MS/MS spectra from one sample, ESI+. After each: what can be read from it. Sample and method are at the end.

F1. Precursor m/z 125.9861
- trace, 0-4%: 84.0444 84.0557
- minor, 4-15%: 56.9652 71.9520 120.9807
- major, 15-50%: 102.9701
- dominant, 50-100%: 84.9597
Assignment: Probably not a sample metabolite as such: calcium adduct ion, CaC3H4NO2+. Estimated probability 0.65. RT 264 s.

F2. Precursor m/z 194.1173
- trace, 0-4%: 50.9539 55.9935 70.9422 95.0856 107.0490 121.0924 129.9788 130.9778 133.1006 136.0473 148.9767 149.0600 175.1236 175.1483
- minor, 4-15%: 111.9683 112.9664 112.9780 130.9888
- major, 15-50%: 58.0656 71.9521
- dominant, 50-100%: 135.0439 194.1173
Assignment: Ion C11H16NO2+, likely [M]+ of C11H16NO2; structure open. Estimated probability 0.81. RT 258 s.
Ranked candidates for C11H16NO2 [M]+: (4-carboxyphenyl)methyl-trimethylazanium, C[N+](C)(C)Cc1ccc(C(=O)O)cc1 0.48; (3-carboxyphenyl)methyl-trimethylazanium, C[N+](C)(C)Cc1cccc(C(=O)O)c1 0.03; not listed 0.49
Fragment ions: 58.0656 C3H8N+; 135.0439 C8H7O2+ (C3H9N lost); 194.1173 precursor

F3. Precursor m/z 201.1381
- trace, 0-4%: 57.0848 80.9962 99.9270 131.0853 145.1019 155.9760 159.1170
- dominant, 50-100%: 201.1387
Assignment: [M+H]+ of C13H16N2; best candidate, uncertain: tetrahydrozoline, c1ccc2c(c1)CCCC2C1=NCCN1. Likely class: Tetralins. Estimated probability 0.55. RT 258 s.
Ranked candidates for C13H16N2 [M+H]+: tetrahydrozoline, c1ccc2c(c1)CCCC2C1=NCCN1 0.55; Pethidine intermediate A, CN1CCC(C#N)(c2ccccc2)CC1 0.05; CC1=C(NN)C=CC=CC=CC=CC=C1 0.04; not listed 0.36
Fragment ions: 131.0853 C10H11+ (C3H6N2 lost); 145.1019 C11H13+ (C2H4N2 lost); 159.1170 C12H15+ (CH2N2 lost); 201.1387 precursor

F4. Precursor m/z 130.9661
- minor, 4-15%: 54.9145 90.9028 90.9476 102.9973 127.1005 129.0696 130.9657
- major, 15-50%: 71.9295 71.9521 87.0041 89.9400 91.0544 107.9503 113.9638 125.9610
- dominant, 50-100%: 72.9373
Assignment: Likely inorganic or metal-containing ion. Estimated probability 0.80. RT 267 s.

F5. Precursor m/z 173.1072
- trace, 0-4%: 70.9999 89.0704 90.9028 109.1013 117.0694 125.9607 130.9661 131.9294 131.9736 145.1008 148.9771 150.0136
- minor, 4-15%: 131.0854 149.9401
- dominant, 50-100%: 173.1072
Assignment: Composition C11H13N2+; not identified further. A better scan would help confirm this. RT 266 s.

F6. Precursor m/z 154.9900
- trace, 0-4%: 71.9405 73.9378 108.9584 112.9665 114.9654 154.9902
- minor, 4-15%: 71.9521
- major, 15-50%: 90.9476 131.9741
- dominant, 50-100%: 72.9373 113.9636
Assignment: Likely inorganic or metal-containing ion. Estimated probability 0.80. RT 261 s.

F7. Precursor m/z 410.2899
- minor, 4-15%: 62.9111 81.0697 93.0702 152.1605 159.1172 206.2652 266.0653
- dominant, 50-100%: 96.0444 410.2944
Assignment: Formula candidates: C23H40NO5+ 0.74. Assuming C23H40NO5+: peaks explained: 159.1172 C12H15+, 96.0444 C5H6NO+, 93.0702 C7H9+, 81.0697 C6H9+. RT 264 s.

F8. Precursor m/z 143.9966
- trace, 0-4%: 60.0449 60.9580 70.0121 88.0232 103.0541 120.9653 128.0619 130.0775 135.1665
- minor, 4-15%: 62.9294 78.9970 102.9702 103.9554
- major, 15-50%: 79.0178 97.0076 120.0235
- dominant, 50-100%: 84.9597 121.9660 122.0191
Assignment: Likely inorganic or metal-containing ion. A better scan would help confirm this. Estimated probability 0.78. RT 262 s.

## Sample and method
Organism or sample type: Rattus
Mass spectrometer: Q Exactive
Preparation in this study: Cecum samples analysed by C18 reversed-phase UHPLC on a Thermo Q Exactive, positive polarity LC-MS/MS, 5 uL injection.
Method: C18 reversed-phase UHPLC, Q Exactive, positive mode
Material: cecum
Title: SEED - Rat Cecum
Tags: SEED, CMI, rat, cecum
Repository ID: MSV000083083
